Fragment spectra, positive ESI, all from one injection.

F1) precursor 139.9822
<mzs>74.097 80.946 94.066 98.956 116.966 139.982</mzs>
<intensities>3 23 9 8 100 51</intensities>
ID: Reads as inorganic or metal-containing ion. Elutes at 1.6 min.

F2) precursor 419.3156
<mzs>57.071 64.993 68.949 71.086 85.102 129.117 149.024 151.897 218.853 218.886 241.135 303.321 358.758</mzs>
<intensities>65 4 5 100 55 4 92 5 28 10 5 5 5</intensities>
<ion>"C4H9+" "" "" "C5H11+" "C6H13+" "" "C8H5O3+" "" "" "" "" "" ""</ion>
ID: Ion C26H43O4+, likely [M+H]+ of C26H42O4; structure open. Likely class: Benzene and substituted derivatives. Elutes at 1.6 min.
Ranked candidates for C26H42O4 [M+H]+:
- Diisononyl phthalate, CC(C)CCCCCCOC(=O)c1ccccc1C(=O)OCCCCCCC(C)C, p=0.30
- Bis(3,5,5-trimethylhexyl) phthalate, CC(CCOC(=O)c1ccccc1C(=O)OCCC(C)CC(C)(C)C)CC(C)(C)C, p=0.05
- bis(2,4-dimethylheptyl) benzene-1,2-dicarboxylate, CCCC(C)CC(C)COC(=O)c1ccccc1C(=O)OCC(C)CC(C)CCC, p=0.03
- something else, p=0.62

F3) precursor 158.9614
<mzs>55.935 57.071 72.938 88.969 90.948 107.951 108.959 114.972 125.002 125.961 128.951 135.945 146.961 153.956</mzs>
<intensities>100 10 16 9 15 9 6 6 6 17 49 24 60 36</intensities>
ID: Reads as inorganic or metal-containing ion. Elutes at 1.6 min.

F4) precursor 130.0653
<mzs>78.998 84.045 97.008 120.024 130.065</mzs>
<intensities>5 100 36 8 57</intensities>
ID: Ion formula probably C9H8N+. Some main peaks are unassigned, so the spectrum may be mixed. Elutes at 1.6 min.

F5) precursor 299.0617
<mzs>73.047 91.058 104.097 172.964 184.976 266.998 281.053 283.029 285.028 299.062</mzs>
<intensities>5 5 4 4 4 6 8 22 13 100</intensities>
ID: Reads as metal adduct ion. Elutes at 1.7 min.

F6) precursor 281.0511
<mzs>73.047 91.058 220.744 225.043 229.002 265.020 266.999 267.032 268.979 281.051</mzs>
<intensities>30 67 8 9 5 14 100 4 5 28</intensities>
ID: Reads as siloxane background ion. Elutes at 1.8 min.

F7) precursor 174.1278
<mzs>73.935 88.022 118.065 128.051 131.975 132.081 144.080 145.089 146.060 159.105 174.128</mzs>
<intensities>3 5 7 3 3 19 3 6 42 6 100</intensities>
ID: Ion formula C12H16N+; adduct and structure open. This scan alone may not settle the call. Elutes at 1.8 min.

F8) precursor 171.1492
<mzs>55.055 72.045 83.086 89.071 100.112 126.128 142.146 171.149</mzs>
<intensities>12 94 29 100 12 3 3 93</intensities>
<ion>"C4H7+ loss of C5H12N2O" "C3H6NO+ loss of C6H13N" "C6H11+ loss of C3H8N2O" "C3H9N2O+ loss of C6H10" "C6H14N+ loss of C3H5NO" "" "" "C9H19N2O+ precursor"</ion>
ID: Ion C9H19N2O+, likely [M+H]+ of C9H18N2O; structure open. Elutes at 1.8 min.
Ranked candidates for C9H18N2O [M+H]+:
- 3-Cyclohexyl-1,1-dimethylurea, CN(C)C(=O)NC1CCCCC1, p=0.14
- something else, p=0.86

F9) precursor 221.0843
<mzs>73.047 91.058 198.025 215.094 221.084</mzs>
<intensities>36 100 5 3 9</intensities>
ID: Reads as metal adduct ion. This scan alone may not settle the call. Elutes at 1.8 min.

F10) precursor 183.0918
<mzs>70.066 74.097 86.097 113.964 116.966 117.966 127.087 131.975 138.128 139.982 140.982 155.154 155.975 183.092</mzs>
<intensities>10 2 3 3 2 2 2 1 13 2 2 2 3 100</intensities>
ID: Ion formula probably C12H11N2+. May be an in-source fragment. Elutes at 2.0 min.

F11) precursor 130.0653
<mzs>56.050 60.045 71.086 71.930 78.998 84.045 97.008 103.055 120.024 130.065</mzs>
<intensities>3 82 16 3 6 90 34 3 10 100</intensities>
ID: Ion formula probably C9H8N+. This scan alone may not settle the call. Some main peaks are unassigned, so the spectrum may be mixed. Elutes at 2.1 min.

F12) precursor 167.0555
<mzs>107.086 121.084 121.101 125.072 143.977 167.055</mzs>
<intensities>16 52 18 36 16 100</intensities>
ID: Reads as inorganic or metal-containing ion. This scan alone may not settle the call. Elutes at 2.1 min.

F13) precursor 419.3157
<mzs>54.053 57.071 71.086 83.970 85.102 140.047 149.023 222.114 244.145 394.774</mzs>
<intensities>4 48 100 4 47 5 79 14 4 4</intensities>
<ion>"" "C4H9+" "C5H11+" "" "C6H13+" "" "C8H5O3+" "" "" ""</ion>
ID: Ion C26H43O4+, likely [M+H]+ of C26H42O4; structure open. Likely class: Benzene and substituted derivatives. Elutes at 2.1 min.
Ranked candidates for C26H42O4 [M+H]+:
- Diisononyl phthalate, CC(C)CCCCCCOC(=O)c1ccccc1C(=O)OCCCCCCC(C)C, p=0.30
- Bis(3,5,5-trimethylhexyl) phthalate, CC(CCOC(=O)c1ccccc1C(=O)OCCC(C)CC(C)(C)C)CC(C)(C)C, p=0.05
- bis(2,4-dimethylheptyl) benzene-1,2-dicarboxylate, CCCC(C)CC(C)COC(=O)c1ccccc1C(=O)OCC(C)CC(C)CCC, p=0.03
- something else, p=0.62

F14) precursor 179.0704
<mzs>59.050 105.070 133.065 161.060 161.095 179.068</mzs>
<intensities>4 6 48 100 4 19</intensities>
<ion>"C3H7O+ loss of C7H4O2" "C8H9+ loss of C2H2O3" "C9H9O+ loss of CH2O2" "C10H9O2+ loss of H2O" "" ""</ion>
ID: Tentatively 4-Methoxycinnamic acid, COc1ccc(C=CC(=O)O)cc1 (C10H10O3, [M+H]+). Likely class: Cinnamic acids and derivatives. Elutes at 2.2 min.
Ranked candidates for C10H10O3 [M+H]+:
- 4-Methoxycinnamic acid, COc1ccc(C=CC(=O)O)cc1, p=0.67
- something else, p=0.33

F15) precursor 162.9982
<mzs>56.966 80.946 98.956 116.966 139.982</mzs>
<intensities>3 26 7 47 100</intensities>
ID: Reads as inorganic or metal-containing ion. Elutes at 2.3 min.

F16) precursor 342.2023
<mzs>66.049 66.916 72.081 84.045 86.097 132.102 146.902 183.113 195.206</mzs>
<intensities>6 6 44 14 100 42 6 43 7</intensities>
<ion>"" "" "C4H10N+" "C4H6NO+" "C5H12N+" "C6H14NO2+" "" "C9H15N2O2+ loss of C7H13NO3" ""</ion>
ID: Ion C16H28N3O5+, likely [M+H]+ of C16H27N3O5; structure open. Likely class: Carboxylic acids and derivatives. Elutes at 2.3 min.
Ranked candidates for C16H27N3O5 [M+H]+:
- CC(C)CC(NC(=O)C(NC(=O)C1CCC(=O)N1)C(C)C)C(=O)O (in silico), p=0.09
- CCC(C)C(NC(=O)C(NC(=O)C1CCC(=O)N1)C(C)C)C(=O)O (in silico), p=0.04
- something else, p=0.87

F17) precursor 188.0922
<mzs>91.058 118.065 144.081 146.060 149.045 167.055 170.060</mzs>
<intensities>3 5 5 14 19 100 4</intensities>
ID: Reads as siloxane background ion. Elutes at 2.3 min.

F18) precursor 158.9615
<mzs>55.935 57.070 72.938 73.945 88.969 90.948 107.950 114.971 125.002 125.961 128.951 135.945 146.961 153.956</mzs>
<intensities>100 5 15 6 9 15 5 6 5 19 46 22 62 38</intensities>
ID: Reads as inorganic or metal-containing ion. Elutes at 2.3 min.

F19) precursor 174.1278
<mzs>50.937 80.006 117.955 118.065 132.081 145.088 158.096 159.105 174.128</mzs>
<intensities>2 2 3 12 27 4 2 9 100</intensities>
<ion>"" "" "" "C8H8N+ loss of C4H8" "C9H10N+ loss of C3H6" "C10H11N+•" "C11H12N+ loss of CH4" "C11H13N+•" "C12H16N+ precursor"</ion>
ID: Likely 2,2,4-Trimethyl-1,2-dihydroquinoline, CC1=CC(C)(C)Nc2ccccc21 or a close isomer (C12H15N, [M+H]+). Elutes at 2.4 min.
Ranked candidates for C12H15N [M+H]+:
- 2,2,4-Trimethyl-1,2-dihydroquinoline, CC1=CC(C)(C)Nc2ccccc21, p=0.48
- something else, p=0.52

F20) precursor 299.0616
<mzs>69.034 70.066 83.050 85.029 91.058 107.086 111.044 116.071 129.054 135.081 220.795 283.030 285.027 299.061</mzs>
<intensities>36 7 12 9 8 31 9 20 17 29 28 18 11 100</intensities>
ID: Tentative formulas, best first: C13H16ClN2O2S+, score 0.83; C12H16N2O3PS+, score 0.09. If right, neutral C13H15ClN2O2S, [M+H]+. If C13H16ClN2O2S+: assigned ions: 283.030 C12H12ClN2O2S+, 135.081 C9H11O+, 116.071 C5H10NO2+, 111.044 C6H7O2+, 107.086 C8H11+, 91.058 C4H11S+, 85.029 C4H5O2+, 83.050 C5H7O+, 70.066 C4H8N+, 69.034 C4H5O+. Elutes at 2.4 min.

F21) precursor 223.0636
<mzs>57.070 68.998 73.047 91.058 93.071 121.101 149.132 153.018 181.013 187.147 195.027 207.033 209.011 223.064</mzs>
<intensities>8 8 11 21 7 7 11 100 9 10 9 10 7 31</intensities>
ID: Reads as metal adduct ion. This scan alone may not settle the call. Elutes at 2.4 min.

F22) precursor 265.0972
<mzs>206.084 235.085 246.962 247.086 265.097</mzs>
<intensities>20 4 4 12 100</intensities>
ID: Ion formula C16H13N2O2+; adduct and structure open. This scan alone may not settle the call. Elutes at 2.5 min.

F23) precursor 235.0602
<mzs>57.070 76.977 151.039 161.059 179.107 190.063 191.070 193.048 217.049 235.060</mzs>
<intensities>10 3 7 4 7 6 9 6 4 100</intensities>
<ion>"" "" "C8H7O3+ loss of C4H4O2" "C10H9O2+ loss of C2H2O3" "" "C11H10O3+•" "C11H11O3+ loss of CO2" "" "C12H9O4+ loss of H2O" "C12H11O5+ precursor"</ion>
ID: Ion C12H11O5+, likely [M+H]+ of C12H10O5; structure open. Elutes at 2.5 min.

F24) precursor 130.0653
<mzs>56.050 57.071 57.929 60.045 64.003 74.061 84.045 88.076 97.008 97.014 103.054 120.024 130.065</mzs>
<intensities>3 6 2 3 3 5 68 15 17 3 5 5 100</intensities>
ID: Ion formula probably C9H8N+. Elutes at 2.6 min.

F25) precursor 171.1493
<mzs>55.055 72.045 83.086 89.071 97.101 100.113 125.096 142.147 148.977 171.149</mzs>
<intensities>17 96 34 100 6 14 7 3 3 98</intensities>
<ion>"C4H7+ loss of C5H12N2O" "C3H6NO+ loss of C6H13N" "C6H11+ loss of C3H8N2O" "C3H9N2O+ loss of C6H10" "C7H13+ loss of C2H6N2O" "C6H14N+ loss of C3H5NO" "C8H13O+ loss of CH6N2" "" "" "C9H19N2O+ precursor"</ion>
ID: Ion C9H19N2O+, likely [M+H]+ of C9H18N2O; structure open. Elutes at 2.7 min.
Ranked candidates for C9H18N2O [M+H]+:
- 3-Cyclohexyl-1,1-dimethylurea, CN(C)C(=O)NC1CCCCC1, p=0.28
- something else, p=0.72

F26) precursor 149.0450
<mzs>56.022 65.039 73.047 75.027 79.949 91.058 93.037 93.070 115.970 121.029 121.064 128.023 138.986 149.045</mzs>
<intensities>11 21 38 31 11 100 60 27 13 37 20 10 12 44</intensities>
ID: Unassigned. Elutes at 2.7 min.

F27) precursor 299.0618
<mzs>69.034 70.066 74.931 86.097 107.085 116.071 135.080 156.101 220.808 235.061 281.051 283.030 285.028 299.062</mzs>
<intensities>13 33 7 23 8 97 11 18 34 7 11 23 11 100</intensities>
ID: Ion formula probably C12H16N2O3PS+. This scan alone may not settle the call. Elutes at 2.8 min.

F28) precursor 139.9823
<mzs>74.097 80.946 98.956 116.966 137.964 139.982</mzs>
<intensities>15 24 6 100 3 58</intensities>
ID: Reads as inorganic or metal-containing ion. Elutes at 2.8 min.

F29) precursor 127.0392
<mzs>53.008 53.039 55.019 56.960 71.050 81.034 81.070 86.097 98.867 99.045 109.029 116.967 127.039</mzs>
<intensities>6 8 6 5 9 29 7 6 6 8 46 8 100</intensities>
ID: Neutral losses: H2O to 109.029, CO to 99.045, CH2O2 to 81.034, C2H2O3 to 53.039. Low-mass fragments fit 109.029 C6H5O2+, 99.045 C5H7O2+, 81.034 C5H5O+. Elutes at 2.9 min.

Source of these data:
Organisms in the study include: Botrytis cinerea, Bacillus subtilis
Mass spectrometer: Q Exactive HF
Study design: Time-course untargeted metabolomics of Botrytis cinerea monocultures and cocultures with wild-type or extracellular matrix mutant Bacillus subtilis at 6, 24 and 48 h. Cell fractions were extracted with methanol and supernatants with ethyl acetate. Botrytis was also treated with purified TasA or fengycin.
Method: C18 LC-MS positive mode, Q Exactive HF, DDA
Project: Botrytis-Bacillus - Interaction
Keywords: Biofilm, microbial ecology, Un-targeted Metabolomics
